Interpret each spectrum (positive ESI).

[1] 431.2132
70.065:27 = C4H8N+
72.081:22 = C4H10N+
84.044:10 = C4H6NO+
84.081:34 = C5H10N+
86.096:49 = C5H12N+
95.060:11 = C5H7N2+
110.071:57 = C5H8N3+
124.087:8 = C6H10N3+
129.102:45 = C6H13N2O+
152.082:100 = C7H10N3O+
188.082:9 = C10H10N3O+
236.103:17 = C11H14N3O3+
247.155:16
251.150:8 = C12H19N4O2+
264.098:9
269.161:22 = C12H21N4O3+
293.161:25
311.171:66
312.175:10
347.171:12
377.182:10 = C18H25N4O5+ (loss of 3 H2O)
395.192:23 = C18H27N4O6+ (loss of 2 H2O)
ID: Likely formula C18H30N4O8 ([M+H]+, ion C18H31N4O8+). RT 34 s.
Possible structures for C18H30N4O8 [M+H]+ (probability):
CC(C)CC(NC(=O)C(Cc1c[nH]cn1)NCC1(O)OC(CO)C(O)C1O)C(=O)O (in silico), p=0.06
CC(C)CC(NC(=O)C(Cc1cnc[nH]1)NC1OC(CO)C(O)C(O)C1O)C(=O)O, p=0.05
CCC(C)C(NC(=O)C(Cc1c[nH]cn1)NCC1(O)OC(CO)C(O)C1O)C(=O)O (in silico), p=0.03
something else, p=0.86

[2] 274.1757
70.065:16 = C4H8N+
72.081:13 = C4H10N+
84.044:8 = C4H6NO+
84.081:37 = C5H10N+
86.096:59 = C5H12N+
91.054:13 = C7H7+
110.071:5 = C5H8N3+
112.076:8 = C6H10NO+
117.066:6 = C4H9N2O2+
120.081:23 = C8H10N+
129.102:21 = C6H13N2O+
130.065:6 = C9H8N+
132.102:11 = C6H14NO2+
136.076:20 = C8H10NO+
145.061:5 = C5H9N2O3+
157.133:22 = C8H17N2O+
175.087:23 = C10H11N2O+ (loss of C2H13NO3)
185.129:9 = C9H17N2O2+ (loss of C3H7NO2)
186.128:5
203.082:8
231.149:22
259.144:100
ID: Best ion formula, uncertain: C12H24N3O4+. This ion alone may not settle the call. RT 35 s.

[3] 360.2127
69.070:2
70.065:5 = C4H8N+
72.081:39 = C4H10N+
84.044:3
84.081:10 = C5H10N+
86.096:100 = C5H12N+
87.100:6
102.055:2
129.102:15 = C6H13N2O+
130.050:3
148.061:15 = C5H10NO4+
185.165:66 = C10H21N2O+
186.169:8
201.124:2
213.160:24 = C11H21N2O2+
214.163:3
215.139:3
247.129:8 = C10H19N2O5+
261.145:3
ID: Tentatively Ile-Val-Glu, CCC(C)C(N)C(=O)NC(C(=O)NC(CCC(=O)O)C(=O)O)C(C)C or a related isomer (C16H29N3O6, [M+H]+). Likely class: Polypeptides. RT 36 s.
Possible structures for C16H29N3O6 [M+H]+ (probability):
Leu-Val-Glu, CC(C)CC(N)C(=O)NC(C(=O)NC(CCC(=O)O)C(=O)O)C(C)C, p=0.18
Ile-Val-Glu, CCC(C)C(N)C(=O)NC(C(=O)NC(CCC(=O)O)C(=O)O)C(C)C, p=0.09
Val-Leu-Glu, CC(C)CC(NC(=O)C(N)C(C)C)C(=O)NC(CCC(=O)O)C(=O)O, p=0.04
something else, p=0.69

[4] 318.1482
70.065:100 = C4H8N+
71.069:7
72.081:8 = C4H10N+
75.055:4
84.044:3
84.081:10 = C5H10N+
86.096:30 = C5H12N+
104.053:3
110.071:4
120.081:3
129.102:9 = C6H13N2O+
141.102:37 = C7H13N2O+
142.106:2
143.118:6 = C7H15N2O+
148.061:3
150.058:7 = C5H12NO2S+
169.061:2
169.097:27 = C8H13N2O2+
170.100:3
201.124:5 = C9H17N2O3+
221.095:7 = C8H17N2O3S+ (loss of C5H7NO)
318.148:7 = C13H24N3O4S+ (precursor)
ID: Tentatively Pro-Ala-Met, CSCCC(NC(=O)C(C)NC(=O)C1CCCN1)C(=O)O or a related isomer (C13H23N3O4S, [M+H]+). RT 37 s.
Possible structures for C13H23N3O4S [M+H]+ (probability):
Pro-Ala-Met, CSCCC(NC(=O)C(C)NC(=O)C1CCCN1)C(=O)O, p=0.54
something else, p=0.46

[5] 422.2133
70.065:25 = C4H8N+
72.081:11 = C4H10N+
74.060:16 = C3H8NO+
84.044:15 = C4H6NO+
84.081:23 = C5H10N+
85.028:6 = C4H5O2+
86.096:57 = C5H12N+
100.112:6 = C6H14N+
110.071:8 = C5H8N3+
128.107:92 = C7H14NO+
129.102:24 = C6H13N2O+
130.050:41 = C5H8NO3+
136.076:11 = C8H10NO+
147.077:100 = C5H11N2O3+
189.087:7 = C7H13N2O4+
233.150:6 = C10H21N2O4+
239.139:11 = C12H19N2O3+
241.130:9
260.161:21 = C11H22N3O4+
276.167:21
302.171:48 = C13H24N3O5+
303.175:7
ID: Likely formula C17H31N3O9 ([M+H]+, ion C17H32N3O9+). RT 37 s.

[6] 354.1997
70.065:24 = C4H8N+
72.081:17 = C4H10N+
74.060:4 = C3H8NO+
84.044:10 = C4H6NO+
84.081:22 = C5H10N+
85.028:4 = C4H5O2+
86.096:23 = C5H12N+
102.055:5 = C4H8NO2+
110.071:13 = C5H8N3+
120.081:7 = C8H10N+
128.107:4 = C7H14NO+
129.102:18 = C6H13N2O+
130.050:6 = C5H8NO3+
136.076:14 = C8H10NO+
137.079:5
142.048:92 = C4H9NNaO3+
164.068:14 = C7H11NNaO2+
236.148:3
253.152:13 = C11H22N2NaO3+
292.200:11 = C14H27N3NaO2+ (loss of CH2O3)
336.189:6 = C15H27N3NaO4+ (loss of H2O)
354.200:100 = C15H29N3NaO5+ (precursor)
ID: Likely formula C15H29N3O5 ([M+Na]+, ion C15H29N3NaO5+). RT 38 s.

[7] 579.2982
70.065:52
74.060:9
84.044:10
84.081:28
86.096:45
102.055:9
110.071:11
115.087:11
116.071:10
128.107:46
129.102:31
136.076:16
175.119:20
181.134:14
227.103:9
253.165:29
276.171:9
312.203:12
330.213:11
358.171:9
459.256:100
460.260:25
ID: By mass alone: 136.076 C8H10NO+, 129.102 C6H13N2O+, 128.107 C7H14NO+, 116.071 C5H10NO2+, 115.087 C5H11N2O+, 110.071 C5H8N3+, 102.055 C4H8NO2+, 86.096 C5H12N+, 84.081 C5H10N+, 84.044 C4H6NO+, 74.060 C3H8NO+, 70.065 C4H8N+. Candidate ion formulas, none certain: C23H43N6O11+ (score 0.13, explains 95%). RT 39 s.

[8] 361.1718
70.029:43 = C3H4NO+
70.065:16 = C4H8N+
72.081:40 = C4H10N+
84.081:21 = C5H10N+
86.096:100 = C5H12N+
87.055:20 = C3H7N2O+
115.050:40 = C4H7N2O2+
129.102:36 = C6H13N2O+
148.061:9 = C5H10NO4+
155.118:12 = C8H15N2O+
157.061:31 = C6H9N2O3+
166.086:9 = C9H12NO2+
183.113:19 = C9H15N2O2+
184.072:12 = C7H10N3O3+
185.056:36 = C7H9N2O4+
185.165:22 = C10H21N2O+
212.067:18 = C8H10N3O4+
215.139:11 = C10H19N2O3+
230.077:52 = C8H12N3O5+
280.129:18 = C13H18N3O4+ (loss of CH7NO3)
298.140:23 = C13H20N3O5+ (loss of CH5NO2)
326.134:9 = C14H20N3O6+ (loss of H2O + NH3)
ID: Tentatively Leu-Asn-Asp, CC(C)CC(N)C(=O)NC(CC(N)=O)C(=O)NC(CC(=O)O)C(=O)O or a related isomer (C14H24N4O7, [M+H]+). RT 41 s.

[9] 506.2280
70.065:100 = C4H8N+
72.081:10 = C4H10N+
74.060:8 = C3H8NO+
84.081:20 = C5H10N+
86.096:21 = C5H12N+
104.053:7 = C4H10NS+
116.071:13 = C5H10NO2+
129.102:36 = C6H13N2O+
136.076:9 = C8H10NO+
141.102:47 = C7H13N2O+
143.082:8 = C6H11N2O2+
150.058:12 = C5H12NO2S+
157.097:8 = C7H13N2O2+
167.082:8 = C8H11N2O2+
169.097:25 = C8H13N2O2+
171.076:7 = C7H11N2O3+
185.092:6 = C8H13N2O3+
189.087:7 = C7H13N2O4+
190.054:8 = C7H12NO3S+
251.106:9
256.129:8 = C11H18N3O4+
279.135:6 = C14H19N2O4+
ID: Likely formula C20H35N5O8S ([M+H]+, ion C20H36N5O8S+). RT 41 s.
Possible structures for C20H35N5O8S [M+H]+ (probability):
CSCCC(NC(=O)C(NC(=O)C(CO)NC(=O)C1CCCN1C(=O)C(C)N)C(C)O)C(=O)O (in silico), p=0.19
something else, p=0.81

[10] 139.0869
70.065:2
70.942:6
74.097:3
88.952:4
94.065:3
96.068:6
109.076:28 = C6H9N2+ (loss of CH2O)
111.055:2
111.092:2
111.968:18
116.966:4
116.972:2
121.076:100 = C7H9N2+ (loss of H2O)
122.080:6
129.979:4
139.087:86 = C7H11N2O+ (precursor)
ID: Likely formula C7H10N2O ([M+H]+, ion C7H11N2O+). RT 42 s.
Possible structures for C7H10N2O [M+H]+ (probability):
3-(2-methyl-1H-imidazol-5-yl)prop-2-en-1-ol, Cc1ncc(C=CCO)[nH]1, p=0.08
3-(5-methyl-1H-imidazol-4-yl)prop-2-en-1-ol, Cc1[nH]cnc1C=CCO, p=0.07
something else, p=0.85

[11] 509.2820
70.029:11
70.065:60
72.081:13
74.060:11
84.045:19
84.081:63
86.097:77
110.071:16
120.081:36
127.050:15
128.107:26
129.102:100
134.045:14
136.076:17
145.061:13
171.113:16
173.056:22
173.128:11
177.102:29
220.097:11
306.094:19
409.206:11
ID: By mass alone: 173.056 C6H9N2O4+, 145.061 C5H9N2O3+, 136.076 C8H10NO+, 129.102 C6H13N2O+, 128.107 C7H14NO+, 127.050 C5H7N2O2+, 120.081 C8H10N+, 110.071 C5H8N3+, 86.097 C5H12N+, 84.081 C5H10N+, 84.045 C4H6NO+, 74.060 C3H8NO+, 72.081 C4H10N+, 70.065 C4H8N+, 70.029 C3H4NO+. Candidate ion formulas, none certain: C21H41N4O10+ (score 0.21, explains 100%). RT 43 s.

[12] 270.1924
60.056:4
70.065:3
86.096:4 = C5H12N+
98.060:6 = C5H8NO+
141.103:2
166.123:2
182.165:3
183.149:24 = C10H19N2O+ (loss of C2H5N3O)
184.153:2
210.160:3
211.144:81 = C11H19N2O2+ (loss of CH5N3)
212.148:10
225.171:2
253.166:14 = C12H21N4O2+ (loss of NH3)
254.169:2
270.192:100 = C12H24N5O2+ (precursor)
ID: Tentatively cyclo(L-Leu-Arg), CC(C)CC1NC(=O)C(CCCNC(=N)N)NC1=O or a related isomer (C12H23N5O2, [M+H]+). Likely class: Carboxylic acids and derivatives. RT 43 s.
Possible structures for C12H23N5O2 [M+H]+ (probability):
cyclo(L-Leu-Arg), CC(C)CC1NC(=O)C(CCCNC(=N)N)NC1=O, p=0.36
CCC(C)C1NC(=O)C(CCCNC(=N)N)NC1=O (in silico), p=0.08
something else, p=0.56

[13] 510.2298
70.065:25 = C4H8N+
84.044:15 = C4H6NO+
84.081:16 = C5H10N+
86.096:84 = C5H12N+
102.055:14 = C4H8NO2+
120.081:25 = C8H10N+
128.107:100 = C7H14NO+
129.102:17 = C6H13N2O+
130.050:13 = C5H8NO3+
145.061:13 = C5H9N2O3+
148.061:27 = C5H10NO4+
173.129:20 = C8H17N2O2+
177.102:15 = C10H13N2O+
187.144:19 = C9H19N2O2+
197.129:15 = C10H17N2O2+
201.124:18 = C9H17N2O3+
215.139:43 = C10H19N2O3+
225.123:21 = C11H17N2O3+
229.154:13 = C11H21N2O3+
235.093:32 = C8H15N2O6+
243.133:27 = C11H19N2O4+
390.187:18 = C16H28N3O8+
ID: Likely formula C20H35N3O12 ([M+H]+, ion C20H36N3O12+). RT 47 s.

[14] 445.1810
58.066:11 = C3H8N+
70.065:94 = C4H8N+
72.081:50 = C4H10N+
74.060:51 = C3H8NO+
84.044:18 = C4H6NO+
84.081:52 = C5H10N+
85.028:14 = C4H5O2+
86.096:100 = C5H12N+
98.060:41 = C5H8NO+
110.071:11
116.071:67 = C5H10NO2+
129.102:72 = C6H13N2O+
136.076:41 = C8H10NO+
143.118:14 = C7H15N2O+
148.060:12 = C5H10NO4+
165.055:31 = C9H9O3+
173.129:12 = C8H17N2O2+
182.081:75 = C9H12NO3+
261.124:15 = C14H17N2O3+
283.129:39 = C13H19N2O5+
307.128:35 = C15H19N2O5+
325.139:32 = C15H21N2O6+
ID: Likely formula C19H28N2O10 ([M+H]+, ion C19H29N2O10+). A better scan would help confirm this. RT 47 s.

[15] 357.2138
70.065:84 = C4H8N+
72.081:18 = C4H10N+
84.045:7 = C4H6NO+
84.081:35 = C5H10N+
86.096:100 = C5H12N+
110.071:9 = C5H8N3+
115.087:6 = C5H11N2O+
116.071:9 = C5H10NO2+
129.102:48 = C6H13N2O+
130.050:8 = C5H8NO3+
131.118:7 = C6H15N2O+
139.087:7 = C7H11N2O+
143.118:9 = C7H15N2O+
155.081:28 = C7H11N2O2+
169.097:7 = C8H13N2O2+
183.149:8 = C10H19N2O+
209.092:10 = C10H13N2O3+
211.107:9 = C10H15N2O3+
226.118:12 = C10H16N3O3+
242.150:16 = C11H20N3O3+
244.129:9 = C10H18N3O4+
357.213:21 = C16H29N4O5+ (precursor)
ID: Likely formula C16H28N4O5 ([M+H]+, ion C16H29N4O5+). RT 48 s.
Possible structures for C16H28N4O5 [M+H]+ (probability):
CCC(C)C(NC(=O)CNC(=O)C(C)NC(=O)C1CCCN1)C(=O)O (in silico), p=0.06
Pro-Gln-Ile, CCC(C)C(NC(=O)C(CCC(N)=O)NC(=O)C1CCCN1)C(=O)O, p=0.05
something else, p=0.89

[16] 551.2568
70.065:22 = C4H8N+
84.044:29 = C4H6NO+
84.081:19 = C5H10N+
86.096:100 = C5H12N+
110.071:15 = C5H8N3+
128.107:90 = C7H14NO+
129.102:37 = C6H13N2O+
130.050:25 = C5H8NO3+
131.118:17 = C6H15N2O+
147.076:36 = C5H11N2O3+
155.118:20 = C8H15N2O+
156.077:14 = C6H10N3O2+
173.129:15 = C8H17N2O2+
212.128:12 = C11H18NO3+
230.138:11 = C11H20NO4+
241.082:12 = C10H13N2O5+
242.150:15 = C11H20N3O3+
257.149:25 = C12H21N2O4+
258.108:24 = C10H16N3O5+
259.092:12 = C10H15N2O6+
266.150:22 = C13H20N3O3+
284.160:14 = C13H22N3O4+
ID: Best ion formula, uncertain: C22H39N4O12+. RT 50 s.

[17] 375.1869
70.029:22 = C3H4NO+
70.065:29 = C4H8N+
72.081:35 = C4H10N+
74.060:11 = C3H8NO+
84.044:36 = C4H6NO+
84.081:26 = C5H10N+
86.096:100 = C5H12N+
87.055:17 = C3H7N2O+
102.055:21 = C4H8NO2+
110.071:10 = C5H8N3+
129.066:27 = C5H9N2O2+
129.102:46 = C6H13N2O+
130.050:12 = C5H8NO3+
132.102:17 = C6H14NO2+
133.061:66 = C4H9N2O3+
147.077:14 = C5H11N2O3+
181.061:10 = C8H9N2O3+
197.128:12 = C10H17N2O2+
199.071:11 = C8H11N2O4+
216.098:23 = C8H14N3O4+
226.082:18 = C9H12N3O4+
244.093:45 = C9H14N3O5+
ID: Tentatively Leu-Asp-Gln, CC(C)CC(N)C(=O)NC(CC(=O)O)C(=O)NC(CCC(N)=O)C(=O)O or a related isomer (C15H26N4O7, [M+H]+). RT 50 s.

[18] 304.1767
60.056:5
70.065:3
86.096:7 = C5H12N+
91.054:3
98.060:10 = C5H8NO+
120.081:5 = C8H10N+
132.102:3
175.087:3
200.107:5 = C13H14NO+
216.150:3
217.133:30 = C13H17N2O+ (loss of C2H5N3O)
218.137:5
244.144:6 = C14H18N3O+ (loss of CH4N2O)
245.128:94 = C14H17N2O2+ (loss of CH5N3)
246.132:16
287.150:15 = C15H19N4O2+ (loss of NH3)
288.154:3
304.177:100 = C15H22N5O2+ (precursor)
ID: Likely N=C(N)NCCCC1NC(=O)C(Cc2ccccc2)NC1=O or a close isomer (C15H21N5O2, [M+H]+). RT 51 s.
Possible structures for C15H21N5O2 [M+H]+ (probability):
N=C(N)NCCCC1NC(=O)C(Cc2ccccc2)NC1=O, p=0.76
something else, p=0.24

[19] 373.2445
70.065:8 = C4H8N+
72.081:6 = C4H10N+
84.044:13 = C4H6NO+
84.081:6 = C5H10N+
86.097:94 = C5H12N+
87.100:4
101.071:4
102.055:4
129.066:4
129.103:5 = C6H13N2O+
130.050:53 = C5H8NO3+
131.053:3
133.061:7 = C4H9N2O3+
147.077:100 = C5H11N2O3+
148.080:7
199.181:28 = C11H23N2O+
200.185:3
226.082:3
227.175:7 = C12H23N2O2+
244.093:5 = C9H14N3O5+
253.116:8
260.161:8 = C11H22N3O4+
ID: Tentatively Ile-Ile-Gln, CCC(C)C(N)C(=O)NC(C(=O)NC(CCC(N)=O)C(=O)O)C(C)CC or a related isomer (C17H32N4O5, [M+H]+). RT 52 s.
Possible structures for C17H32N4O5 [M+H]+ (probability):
Ile-Ile-Gln, CCC(C)C(N)C(=O)NC(C(=O)NC(CCC(N)=O)C(=O)O)C(C)CC, p=0.12
Ile-Leu-Gln, CCC(C)C(N)C(=O)NC(CC(C)C)C(=O)NC(CCC(N)=O)C(=O)O, p=0.04
Leu-Leu-Gln, CC(C)CC(N)C(=O)NC(CC(C)C)C(=O)NC(CCC(N)=O)C(=O)O, p=0.03
something else, p=0.81

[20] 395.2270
70.065:77 = C4H8N+
72.081:64 = C4H10N+
74.060:24 = C3H8NO+
84.044:28 = C4H6NO+
84.081:71 = C5H10N+
86.096:100 = C5H12N+
110.071:34 = C5H8N3+
120.081:85 = C8H10N+
129.102:69 = C6H13N2O+
130.050:13 = C5H8NO3+
132.102:19 = C6H14NO2+
136.076:33 = C8H10NO+
148.061:17 = C5H10NO4+
151.048:33 = C5H8N2NaO2+
152.032:25 = C5H7NNaO3+
169.058:29 = C5H10N2NaO3+
176.107:19 = C11H14NO+
187.108:18 = C8H15N2O3+
221.128:74 = C12H17N2O2+
249.124:17
350.205:19 = C16H29N3NaO4+ (loss of CH3NO)
395.226:77 = C17H32N4NaO5+ (precursor)
ID: Tentatively Ile-Ile-Gln, CCC(C)C(N)C(=O)NC(C(=O)NC(CCC(N)=O)C(=O)O)C(C)CC or a related isomer (C17H32N4O5, [M+Na]+). This ion alone may not settle the call. RT 54 s.

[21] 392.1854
56.050:15 = C3H6N+
70.065:38 = C4H8N+
71.086:12 = C5H11+
72.081:20 = C4H10N+
84.045:10 = C4H6NO+
84.081:25 = C5H10N+
86.096:93 = C5H12N+
104.053:31 = C4H10NS+
110.071:12 = C5H8N3+
120.081:16 = C8H10N+
124.112:12 = C8H14N+
129.102:26 = C6H13N2O+
130.050:19 = C5H8NO3+
147.077:25 = C5H11N2O3+
148.061:20 = C5H10NO4+
149.023:100 = C8H5O3+
150.027:15
166.053:14 = C5H12NO3S+
169.134:80 = C9H17N2O+
217.137:55 = C10H21N2OS+
245.132:16 = C11H21N2O2S+
279.101:19 = C10H19N2O5S+
ID: Tentatively Leu-Met-Glu, CSCCC(NC(=O)C(N)CC(C)C)C(=O)NC(CCC(=O)O)C(=O)O or a related isomer (C16H29N3O6S, [M+H]+). RT 54 s.
Possible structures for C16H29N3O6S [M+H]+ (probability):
Leu-Met-Glu, CSCCC(NC(=O)C(N)CC(C)C)C(=O)NC(CCC(=O)O)C(=O)O, p=0.14
something else, p=0.86

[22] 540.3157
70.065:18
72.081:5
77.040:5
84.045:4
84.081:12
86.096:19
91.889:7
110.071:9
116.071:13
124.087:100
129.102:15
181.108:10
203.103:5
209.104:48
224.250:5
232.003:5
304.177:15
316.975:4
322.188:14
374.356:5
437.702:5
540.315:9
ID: By mass alone: 129.102 C6H13N2O+, 124.087 C6H10N3+, 116.071 C5H10NO2+, 110.071 C5H8N3+, 86.096 C5H12N+, 84.081 C5H10N+, 70.065 C4H8N+. RT 55 s.

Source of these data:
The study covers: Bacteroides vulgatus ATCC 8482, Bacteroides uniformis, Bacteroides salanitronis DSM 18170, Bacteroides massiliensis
Instrument: Q Exactive
Preparation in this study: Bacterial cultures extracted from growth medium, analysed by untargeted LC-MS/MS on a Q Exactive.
This injection: time: 72 h; strain: G000010185 | Finegoldia magna AO29; treatment: bile acids added; material: bacterial culture
Dataset: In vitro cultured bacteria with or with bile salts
